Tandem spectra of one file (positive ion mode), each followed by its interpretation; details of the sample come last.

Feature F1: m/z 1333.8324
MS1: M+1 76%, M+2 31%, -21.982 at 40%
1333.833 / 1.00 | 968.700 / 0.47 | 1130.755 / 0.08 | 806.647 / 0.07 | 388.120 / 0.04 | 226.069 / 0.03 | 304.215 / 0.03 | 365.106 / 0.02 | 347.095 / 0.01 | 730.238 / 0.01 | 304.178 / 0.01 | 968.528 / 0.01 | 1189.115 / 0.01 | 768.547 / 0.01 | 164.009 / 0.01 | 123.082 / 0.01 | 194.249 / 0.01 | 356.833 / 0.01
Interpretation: [M+Na]+ of C66H122N2O23; a weak lead is CCCCCCCCCCCCCC=CC(O)C(COC1OC(CO)C(OC2OC(CO)C(O)C(OC3OC(CO)C(O)C(OC4OC(CO)C(O)C(O)C4O)C3NC(C)=O)C2O)C(O)C1O)NC(=O)CCCCCCCCCCCCCCCCCCCCC or something close to it. Confidence 0.52. Retention 6.2 min. Collision energy 30.
Annotated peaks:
  1333.833: C66H122N2NaO23+ precursor
  388.120: C14H23NNaO10+
  226.069: C8H13NNaO5+

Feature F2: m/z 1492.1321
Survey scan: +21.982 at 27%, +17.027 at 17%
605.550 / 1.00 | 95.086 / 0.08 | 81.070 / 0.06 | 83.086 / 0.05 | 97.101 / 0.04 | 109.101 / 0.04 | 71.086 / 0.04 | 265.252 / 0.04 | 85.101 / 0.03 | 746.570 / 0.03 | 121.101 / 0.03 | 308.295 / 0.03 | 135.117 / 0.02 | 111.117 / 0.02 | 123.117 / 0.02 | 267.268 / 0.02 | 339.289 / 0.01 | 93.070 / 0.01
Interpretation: Fragments with one fitting formula: 95.086 C7H11+, 81.070 C6H9+. No formula scored well. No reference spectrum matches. Retention 6.2 min. Collision energy 30.

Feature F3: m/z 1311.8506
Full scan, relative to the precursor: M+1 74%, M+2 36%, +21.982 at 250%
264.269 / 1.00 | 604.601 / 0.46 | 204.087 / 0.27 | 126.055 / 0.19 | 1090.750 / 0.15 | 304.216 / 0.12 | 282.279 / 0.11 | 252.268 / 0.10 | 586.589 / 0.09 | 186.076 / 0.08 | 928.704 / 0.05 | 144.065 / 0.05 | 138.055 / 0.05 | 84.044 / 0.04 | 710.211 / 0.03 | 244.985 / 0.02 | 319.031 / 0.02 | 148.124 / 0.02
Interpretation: [M+H]+ of C66H122N2O23; a weak lead is GA1 d18:1/22:0, CCCCCCCCCCCCCC=CC(O)C(COC1OC(CO)C(OC2OC(CO)C(OC3OC(CO)C(O)C(OC4OC(CO)C(O)C(O)C4O)C3NC(C)=O)C(O)C2O)C(O)C1O)NC(=O)CCCCCCCCCCCCCCCCCCCCC or something close to it. Confidence 0.53. Retention 6.2 min. Collision energy 30.
Annotated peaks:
  1090.750: C54H108NO20+
  282.279: C18H36NO+
  264.269: C18H34N+
  252.268: C17H34N+
  204.087: C8H14NO5+
  186.076: C8H12NO4+
  144.065: C6H10NO3+
  138.055: C7H8NO2+
  126.055: C6H8NO2+
  84.044: C4H6NO+

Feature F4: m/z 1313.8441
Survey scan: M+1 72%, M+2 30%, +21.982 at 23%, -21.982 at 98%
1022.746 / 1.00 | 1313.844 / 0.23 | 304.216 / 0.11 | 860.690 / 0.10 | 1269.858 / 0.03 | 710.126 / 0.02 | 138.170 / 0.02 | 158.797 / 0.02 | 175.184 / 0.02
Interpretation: [M+Na]+ of C67H122N2O21; a weak lead is GM3 d18:1/26:1, CCCCCCCCC=CCCCCCCCCCCCCCCCC(=O)NC(COC1OC(CO)C(OC2OC(CO)C(O)C(OC3(C(=O)O)CC(O)C(NC(C)=O)C(C(O)C(O)CO)O3)C2O)C(O)C1O)C(O)C=CCCCCCCCCCCCCC or something close to it. Likely class: Sphingolipids. Another ion of the same compound would help confirm this. Confidence 0.52. Retention 6.3 min. Collision energy 30.
Annotated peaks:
  1313.844: C67H122N2NaO21+ precursor
  860.690: C54H93NaO6+•

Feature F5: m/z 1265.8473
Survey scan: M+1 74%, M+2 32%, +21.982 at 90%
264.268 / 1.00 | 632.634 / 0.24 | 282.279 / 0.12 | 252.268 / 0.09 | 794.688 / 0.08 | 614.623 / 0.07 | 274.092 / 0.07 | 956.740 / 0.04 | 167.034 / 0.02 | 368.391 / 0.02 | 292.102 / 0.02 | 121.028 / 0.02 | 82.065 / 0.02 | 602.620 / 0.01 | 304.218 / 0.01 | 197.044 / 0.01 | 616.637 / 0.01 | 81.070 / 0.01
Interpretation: [M+H]+ of C65H120N2O21; a weak lead is GM3 d18:1/24:0, CCCCCCCCCCCCCC=CC(O)C(COC1OC(CO)C(OC2OC(CO)C(O)C(OC3(C(=O)O)CC(O)C(NC(C)=O)C(C(O)C(O)CO)O3)C2O)C(O)C1O)NC(=O)CCCCCCCCCCCCCCCCCCCCCCC or something close to it. Confidence 0.64. Retention 6.3 min. Collision energy 30.
Annotated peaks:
  956.740: C54H102NO12+
  794.688: C48H92NO7+
  282.279: C18H36NO+
  274.092: C11H16NO7+
  264.268: C18H34N+
  252.268: C17H34N+
Structure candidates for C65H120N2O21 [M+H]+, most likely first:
  GM3 d18:1/24:0, CCCCCCCCCCCCCC=CC(O)C(COC1OC(CO)C(OC2OC(CO)C(O)C(OC3(C(=O)O)CC(O)C(NC(C)=O)C(C(O)C(O)CO)O3)C2O)C(O)C1O)NC(=O)CCCCCCCCCCCCCCCCCCCCCCC: 0.64
  none of these: 0.36

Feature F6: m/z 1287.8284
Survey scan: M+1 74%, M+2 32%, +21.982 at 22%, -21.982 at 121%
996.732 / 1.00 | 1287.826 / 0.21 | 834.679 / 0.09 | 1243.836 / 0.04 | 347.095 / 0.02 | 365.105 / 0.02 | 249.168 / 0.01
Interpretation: [M+Na]+ of C65H120N2O21; a weak lead is GM3 d20:1/22:0, CCCCCCCCCCCCCCCC=CC(O)C(COC1OC(CO)C(OC2OC(CO)C(O)C(OC3(C(=O)O)CC(O)C(NC(C)=O)C(C(O)C(O)CO)O3)C2O)C(O)C1O)NC(=O)CCCCCCCCCCCCCCCCCCCCC or something close to it. Likely class: Sphingolipids. Confidence 0.51. Retention 6.3 min. Collision energy 30.
Structure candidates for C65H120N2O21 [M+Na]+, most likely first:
  GM3 d18:1/24:0, CCCCCCCCCCCCCC=CC(O)C(COC1OC(CO)C(OC2OC(CO)C(O)C(OC3(C(=O)O)CC(O)C(NC(C)=O)C(C(O)C(O)CO)O3)C2O)C(O)C1O)NC(=O)CCCCCCCCCCCCCCCCCCCCCCC: 0.14
  CCCCCCCCCCCCCCCCCCCCCC=CC(O)C(COC1OC(CO)C(OC2OC(CO)C(O)C(OC3(C(=O)O)CC(O)C(NC(C)=O)C(C(O)C(O)CO)O3)C2O)C(O)C1O)NC(=O)CCCCCCCCCCCCCCC: 0.05
  CCCCCCCCCCCCCCCCCCCC=CC(O)C(COC1OC(CO)C(OC2OC(CO)C(O)C(OC3(C(=O)O)CC(O)C(NC(C)=O)C(C(O)C(O)CO)O3)C2O)C(O)C1O)NC(=O)CCCCCCCCCCCCCCCCC: 0.04
  GM3 d20:1/22:0, CCCCCCCCCCCCCCCC=CC(O)C(COC1OC(CO)C(OC2OC(CO)C(O)C(OC3(C(=O)O)CC(O)C(NC(C)=O)C(C(O)C(O)CO)O3)C2O)C(O)C1O)NC(=O)CCCCCCCCCCCCCCCCCCCCC: 0.03
  none of these: 0.74

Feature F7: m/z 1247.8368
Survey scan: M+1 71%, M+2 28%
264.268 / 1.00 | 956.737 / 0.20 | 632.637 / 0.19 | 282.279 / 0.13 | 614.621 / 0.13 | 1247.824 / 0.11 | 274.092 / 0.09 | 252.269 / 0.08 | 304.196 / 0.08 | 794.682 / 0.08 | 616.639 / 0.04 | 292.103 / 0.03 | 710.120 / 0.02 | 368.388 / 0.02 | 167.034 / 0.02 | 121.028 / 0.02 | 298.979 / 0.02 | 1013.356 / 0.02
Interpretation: [M+H-H2O]+ of C65H120N2O21; a weak lead is GM3 d18:1/24:0, CCCCCCCCCCCCCC=CC(O)C(COC1OC(CO)C(OC2OC(CO)C(O)C(OC3(C(=O)O)CC(O)C(NC(C)=O)C(C(O)C(O)CO)O3)C2O)C(O)C1O)NC(=O)CCCCCCCCCCCCCCCCCCCCCCC or something close to it. Confidence 0.53. Retention 6.3 min. Collision energy 30.
Annotated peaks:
  1247.824: C65H119N2O20+ precursor
  956.737: C54H102NO12+
  282.279: C18H36NO+
  274.092: C11H16NO7+
  264.268: C18H34N+
  252.269: C17H34N+
Structure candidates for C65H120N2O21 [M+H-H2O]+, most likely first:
  GM3 d18:1/24:0, CCCCCCCCCCCCCC=CC(O)C(COC1OC(CO)C(OC2OC(CO)C(O)C(OC3(C(=O)O)CC(O)C(NC(C)=O)C(C(O)C(O)CO)O3)C2O)C(O)C1O)NC(=O)CCCCCCCCCCCCCCCCCCCCCCC: 0.53
  none of these: 0.47

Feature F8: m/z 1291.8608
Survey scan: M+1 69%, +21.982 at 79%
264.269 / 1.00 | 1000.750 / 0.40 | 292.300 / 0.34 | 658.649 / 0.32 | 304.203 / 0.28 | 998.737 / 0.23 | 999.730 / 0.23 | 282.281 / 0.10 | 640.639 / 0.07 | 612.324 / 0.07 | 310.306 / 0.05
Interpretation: Likely formula C67H122N2O21 ([M+H]+, ion C67H123N2O21+). Confidence 0.75. Retention 6.3 min. Collision energy 30.
Annotated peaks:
  1000.750: C52H106NO16+
  998.737: C52H104NO16+
  304.203: C19H28O3+•
  292.300: C20H38N+
  264.269: C18H34N+
Structure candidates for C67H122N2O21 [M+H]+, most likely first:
  GM3 d18:1/26:1, CCCCCCCCC=CCCCCCCCCCCCCCCCC(=O)NC(COC1OC(CO)C(OC2OC(CO)C(O)C(OC3(C(=O)O)CC(O)C(NC(C)=O)C(C(O)C(O)CO)O3)C2O)C(O)C1O)C(O)C=CCCCCCCCCCCCCC: 0.22
  GM3 d20:1/24:1, CCCCCCCCC=CCCCCCCCCCCCCCC(=O)NC(COC1OC(CO)C(OC2OC(CO)C(O)C(OC3(C(=O)O)CC(O)C(NC(C)=O)C(C(O)C(O)CO)O3)C2O)C(O)C1O)C(O)C=CCCCCCCCCCCCCCCC: 0.05
  CCCCCC=CC=CCCCCCCCCC(=O)NC(COC1OC(CO)C(OC2OC(CO)C(O)C(OC3(C(=O)O)CC(O)C(NC(C)=O)C(C(O)C(O)CO)O3)C2O)C(O)C1O)C(O)CCCCCCCCCCCCCCCCCCCCCCC: 0.04
  CCCCCCCCCCCCCC=CC(O)C(COC1OC(CO)C(OC2OC(CO)C(O)C(OC3(C(=O)O)CC(O)C(NC(C)=O)C(C(O)C(O)CO)O3)C2O)C(O)C1O)NC(=O)CCCCCCCCCC=CCCCCCCCCCCCCCC: 0.03
  none of these: 0.66

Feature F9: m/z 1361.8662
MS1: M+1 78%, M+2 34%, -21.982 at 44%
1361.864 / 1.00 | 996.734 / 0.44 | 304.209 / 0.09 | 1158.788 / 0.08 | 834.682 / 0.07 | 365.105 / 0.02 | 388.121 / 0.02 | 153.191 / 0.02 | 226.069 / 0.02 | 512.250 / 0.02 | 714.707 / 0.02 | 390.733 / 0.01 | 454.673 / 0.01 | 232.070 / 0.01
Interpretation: Likely formula C68H126N2O23 ([M+Na]+, ion C68H126N2NaO23+). Confidence 0.84. Retention 6.9 min. Collision energy 30.
Structure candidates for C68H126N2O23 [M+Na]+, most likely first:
  iGb4Cer d18:1/24:0, CCCCCCCCCCCCCC=CC(O)C(COC1OC(CO)C(OC2OC(CO)C(O)C(OC3OC(CO)C(O)C(OC4OC(CO)C(O)C(O)C4NC(C)=O)C3O)C2O)C(O)C1O)NC(=O)CCCCCCCCCCCCCCCCCCCCCCC: 0.05
  Gb4Cer d18:1/24:0, CCCCCCCCCCCCCC=CC(O)C(COC1OC(CO)C(OC2OC(CO)C(OC3OC(CO)C(O)C(OC4OC(CO)C(O)C(O)C4NC(C)=O)C3O)C(O)C2O)C(O)C1O)NC(=O)CCCCCCCCCCCCCCCCCCCCCCC: 0.05
  none of these: 0.90

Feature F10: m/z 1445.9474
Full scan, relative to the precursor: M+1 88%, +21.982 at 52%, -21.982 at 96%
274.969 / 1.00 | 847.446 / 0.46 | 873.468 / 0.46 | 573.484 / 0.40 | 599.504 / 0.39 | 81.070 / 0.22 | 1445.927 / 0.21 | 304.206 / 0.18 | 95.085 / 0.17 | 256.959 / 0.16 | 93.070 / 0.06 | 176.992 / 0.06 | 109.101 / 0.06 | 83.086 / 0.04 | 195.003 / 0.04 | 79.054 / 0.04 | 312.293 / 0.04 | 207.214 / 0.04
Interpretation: Likely formula C79H140O17P2 ([M+Na]+, ion C79H140NaO17P2+). Likely class: Glycerophospholipids. Confidence 0.70. Retention 8.8 min. Collision energy 30.
Annotated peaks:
  274.969: C3H10NaO9P2+
  256.959: C3H8NaO8P2+
  176.992: C3H7NaO5P+
  109.101: C8H13+
  95.085: C7H11+
  93.070: C7H9+
  83.086: C6H11+
  81.070: C6H9+

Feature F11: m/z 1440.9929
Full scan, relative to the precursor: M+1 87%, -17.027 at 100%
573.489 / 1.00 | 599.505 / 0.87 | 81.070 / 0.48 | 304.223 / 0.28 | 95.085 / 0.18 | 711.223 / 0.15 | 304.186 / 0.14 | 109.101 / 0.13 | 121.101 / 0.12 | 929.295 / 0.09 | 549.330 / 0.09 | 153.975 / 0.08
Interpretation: Ion formula probably C79H144NO17P2+. Some main peaks are unassigned, so the spectrum may be mixed. Retention 8.8 min. Collision energy 30.

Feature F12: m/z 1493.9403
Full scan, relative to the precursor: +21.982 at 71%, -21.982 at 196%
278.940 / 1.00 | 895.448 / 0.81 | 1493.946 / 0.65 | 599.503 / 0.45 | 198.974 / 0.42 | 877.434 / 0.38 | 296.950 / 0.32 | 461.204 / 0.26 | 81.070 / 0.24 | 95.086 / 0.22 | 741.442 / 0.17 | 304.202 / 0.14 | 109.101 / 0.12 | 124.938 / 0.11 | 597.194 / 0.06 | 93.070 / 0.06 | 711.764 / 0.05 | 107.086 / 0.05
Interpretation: Fragments with one fitting formula: 109.101 C8H13+, 95.086 C7H11+, 93.070 C7H9+, 81.070 C6H9+. No formula scored well. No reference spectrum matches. Retention 8.9 min. Collision energy 30.

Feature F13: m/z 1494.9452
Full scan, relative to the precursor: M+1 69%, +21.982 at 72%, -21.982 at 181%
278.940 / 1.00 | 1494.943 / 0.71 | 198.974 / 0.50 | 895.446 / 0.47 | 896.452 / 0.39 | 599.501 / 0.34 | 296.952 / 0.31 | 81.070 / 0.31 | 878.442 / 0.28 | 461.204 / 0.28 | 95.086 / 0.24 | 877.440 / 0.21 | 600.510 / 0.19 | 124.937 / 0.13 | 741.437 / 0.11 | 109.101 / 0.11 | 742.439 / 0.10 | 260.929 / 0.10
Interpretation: Fragments with one fitting formula: 109.101 C8H13+, 95.086 C7H11+, 81.070 C6H9+. No formula scored well. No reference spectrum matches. Retention 8.9 min. Collision energy 30.

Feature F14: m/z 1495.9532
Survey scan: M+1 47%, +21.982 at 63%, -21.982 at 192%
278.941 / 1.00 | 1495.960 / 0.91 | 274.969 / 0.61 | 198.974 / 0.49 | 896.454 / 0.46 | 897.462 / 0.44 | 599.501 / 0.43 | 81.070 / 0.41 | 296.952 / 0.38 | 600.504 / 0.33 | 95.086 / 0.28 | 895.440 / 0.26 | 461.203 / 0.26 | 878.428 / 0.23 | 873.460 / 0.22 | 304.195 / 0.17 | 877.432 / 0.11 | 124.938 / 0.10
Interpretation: Fragments with one fitting formula: 95.086 C7H11+, 81.070 C6H9+. No formula scored well. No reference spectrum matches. Retention 8.9 min. Collision energy 30.

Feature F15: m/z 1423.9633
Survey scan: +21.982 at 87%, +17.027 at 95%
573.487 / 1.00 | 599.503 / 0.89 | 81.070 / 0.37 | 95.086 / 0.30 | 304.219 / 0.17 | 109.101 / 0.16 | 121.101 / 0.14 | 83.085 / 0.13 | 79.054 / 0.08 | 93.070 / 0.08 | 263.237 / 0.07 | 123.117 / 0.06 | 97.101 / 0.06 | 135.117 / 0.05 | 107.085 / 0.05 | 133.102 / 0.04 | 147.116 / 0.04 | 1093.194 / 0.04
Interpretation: Composition C79H141O17P2+; not identified further. Some main peaks are unassigned, so the spectrum may be mixed. Retention 8.9 min. Collision energy 30.

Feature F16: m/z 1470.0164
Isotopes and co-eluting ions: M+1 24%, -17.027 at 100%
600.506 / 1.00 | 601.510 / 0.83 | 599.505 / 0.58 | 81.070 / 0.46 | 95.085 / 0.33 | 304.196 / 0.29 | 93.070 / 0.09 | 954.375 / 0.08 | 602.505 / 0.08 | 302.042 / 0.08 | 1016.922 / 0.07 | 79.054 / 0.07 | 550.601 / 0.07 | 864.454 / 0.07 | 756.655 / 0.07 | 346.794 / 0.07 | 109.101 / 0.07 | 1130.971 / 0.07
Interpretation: Fragments with one fitting formula: 109.101 C8H13+, 95.085 C7H11+, 93.070 C7H9+, 81.070 C6H9+, 79.054 C6H7+. No formula scored well. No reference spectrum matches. Retention 8.9 min. Collision energy 30.

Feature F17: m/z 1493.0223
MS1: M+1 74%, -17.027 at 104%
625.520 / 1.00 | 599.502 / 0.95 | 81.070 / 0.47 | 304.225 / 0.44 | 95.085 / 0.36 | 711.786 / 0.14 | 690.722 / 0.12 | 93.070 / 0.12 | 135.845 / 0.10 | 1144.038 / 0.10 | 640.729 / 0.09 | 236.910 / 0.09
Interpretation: Ion formula probably C83H148NO17P2+. Some main peaks are unassigned, so the spectrum may be mixed. Retention 9.0 min. Collision energy 30.

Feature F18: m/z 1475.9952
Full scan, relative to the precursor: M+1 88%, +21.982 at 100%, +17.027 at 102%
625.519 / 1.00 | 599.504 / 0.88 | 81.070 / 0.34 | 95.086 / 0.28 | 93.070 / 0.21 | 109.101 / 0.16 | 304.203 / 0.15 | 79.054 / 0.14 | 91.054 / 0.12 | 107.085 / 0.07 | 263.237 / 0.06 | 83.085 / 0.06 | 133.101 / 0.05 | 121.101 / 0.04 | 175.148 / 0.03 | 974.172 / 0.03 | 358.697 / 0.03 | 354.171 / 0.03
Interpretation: Ion formula probably C83H145O17P2+. Some main peaks are unassigned, so the spectrum may be mixed. Retention 9.0 min. Collision energy 30.

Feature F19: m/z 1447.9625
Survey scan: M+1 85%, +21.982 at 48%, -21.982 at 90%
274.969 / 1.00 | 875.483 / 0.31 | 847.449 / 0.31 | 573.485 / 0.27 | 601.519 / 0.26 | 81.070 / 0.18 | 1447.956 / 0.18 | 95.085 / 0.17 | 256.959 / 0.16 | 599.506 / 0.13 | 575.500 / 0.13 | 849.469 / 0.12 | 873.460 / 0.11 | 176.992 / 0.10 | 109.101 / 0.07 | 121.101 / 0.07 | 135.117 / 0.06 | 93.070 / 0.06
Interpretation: Ion formula probably C79H142NaO17P2+. Retention 9.2 min. Collision energy 30.

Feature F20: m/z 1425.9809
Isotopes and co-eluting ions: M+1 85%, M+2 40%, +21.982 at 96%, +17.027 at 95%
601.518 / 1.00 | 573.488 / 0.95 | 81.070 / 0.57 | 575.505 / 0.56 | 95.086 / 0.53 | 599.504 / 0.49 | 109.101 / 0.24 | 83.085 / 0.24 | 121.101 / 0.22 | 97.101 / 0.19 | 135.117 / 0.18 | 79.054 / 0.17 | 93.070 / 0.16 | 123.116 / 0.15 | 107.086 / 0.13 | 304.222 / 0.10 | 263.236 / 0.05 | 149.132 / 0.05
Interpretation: Composition C79H143O17P2+; not identified further. Some main peaks are unassigned, so the spectrum may be mixed. Retention 9.2 min. Collision energy 30.

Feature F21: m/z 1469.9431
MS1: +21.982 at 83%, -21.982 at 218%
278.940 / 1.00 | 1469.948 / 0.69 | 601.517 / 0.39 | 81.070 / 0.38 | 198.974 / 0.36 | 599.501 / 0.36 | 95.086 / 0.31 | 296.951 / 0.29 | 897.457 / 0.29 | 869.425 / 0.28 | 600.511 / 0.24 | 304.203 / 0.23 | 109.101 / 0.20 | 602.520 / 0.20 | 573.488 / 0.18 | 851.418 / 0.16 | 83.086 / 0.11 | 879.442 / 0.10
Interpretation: Fragments with one fitting formula: 109.101 C8H13+, 95.086 C7H11+, 83.086 C6H11+, 81.070 C6H9+. No formula scored well. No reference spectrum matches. Retention 9.2 min. Collision energy 30.

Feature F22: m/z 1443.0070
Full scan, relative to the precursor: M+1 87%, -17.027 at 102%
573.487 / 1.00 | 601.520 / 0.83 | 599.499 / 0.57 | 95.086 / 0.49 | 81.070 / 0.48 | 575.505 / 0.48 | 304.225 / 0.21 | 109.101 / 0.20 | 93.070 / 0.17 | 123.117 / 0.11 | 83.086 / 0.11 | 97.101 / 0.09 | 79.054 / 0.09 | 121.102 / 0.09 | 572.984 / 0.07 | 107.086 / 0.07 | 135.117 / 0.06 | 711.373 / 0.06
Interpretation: Composition C79H146NO17P2+; not identified further. Some main peaks are unassigned, so the spectrum may be mixed. Retention 9.2 min. Collision energy 30.

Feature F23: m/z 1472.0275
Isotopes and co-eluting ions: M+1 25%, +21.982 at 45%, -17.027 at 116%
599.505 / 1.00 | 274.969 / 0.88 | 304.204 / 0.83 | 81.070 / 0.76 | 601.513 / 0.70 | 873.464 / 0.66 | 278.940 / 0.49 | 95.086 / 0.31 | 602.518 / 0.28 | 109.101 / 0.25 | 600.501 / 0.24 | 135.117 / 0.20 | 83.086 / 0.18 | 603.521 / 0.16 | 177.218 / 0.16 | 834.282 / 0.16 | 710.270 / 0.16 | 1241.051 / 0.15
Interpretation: Fragments with one fitting formula: 135.117 C10H15+, 109.101 C8H13+, 95.086 C7H11+, 83.086 C6H11+, 81.070 C6H9+. No formula scored well. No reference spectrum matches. Retention 9.2 min. Collision energy 30.

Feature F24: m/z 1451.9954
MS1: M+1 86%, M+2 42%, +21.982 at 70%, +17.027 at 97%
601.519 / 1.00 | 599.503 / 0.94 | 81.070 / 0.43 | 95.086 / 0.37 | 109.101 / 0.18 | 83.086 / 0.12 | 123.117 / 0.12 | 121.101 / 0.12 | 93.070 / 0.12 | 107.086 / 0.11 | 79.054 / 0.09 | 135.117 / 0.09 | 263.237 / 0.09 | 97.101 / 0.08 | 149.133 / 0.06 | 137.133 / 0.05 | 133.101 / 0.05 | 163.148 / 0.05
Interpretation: Ion formula probably C81H145O17P2+. Some main peaks are unassigned, so the spectrum may be mixed. Retention 9.2 min. Collision energy 30.

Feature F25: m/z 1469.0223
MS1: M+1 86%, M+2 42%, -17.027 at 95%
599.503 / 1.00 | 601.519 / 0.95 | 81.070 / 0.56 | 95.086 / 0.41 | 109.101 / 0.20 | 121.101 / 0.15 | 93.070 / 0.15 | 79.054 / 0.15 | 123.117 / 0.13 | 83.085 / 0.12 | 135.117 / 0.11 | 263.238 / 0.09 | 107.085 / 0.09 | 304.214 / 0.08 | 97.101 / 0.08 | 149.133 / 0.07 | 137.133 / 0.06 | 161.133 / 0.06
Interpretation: Composition C81H148NO17P2+; not identified further. Confidence 0.93. Retention 9.3 min. Collision energy 30.
Annotated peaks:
  263.238: C18H31O+
  161.133: C12H17+
  149.133: C11H17+
  137.133: C10H17+
  135.117: C10H15+
  123.117: C9H15+
  121.101: C9H13+
  109.101: C8H13+
  107.085: C8H11+
  97.101: C7H13+
  95.086: C7H11+
  93.070: C7H9+
  83.085: C6H11+
  81.070: C6H9+
  79.054: C6H7+

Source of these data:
Organism: Homo sapiens
MS platform: Thermo Q Exactive HF hybrid Orbitrap
This injection: time: 12 days; genotype: HADHA mutant; treatment: fatty acid supplementation; mass range: highmz; material: iPSC-derived cardiomyocytes; method: reversed phase C18, positive mode
Dataset: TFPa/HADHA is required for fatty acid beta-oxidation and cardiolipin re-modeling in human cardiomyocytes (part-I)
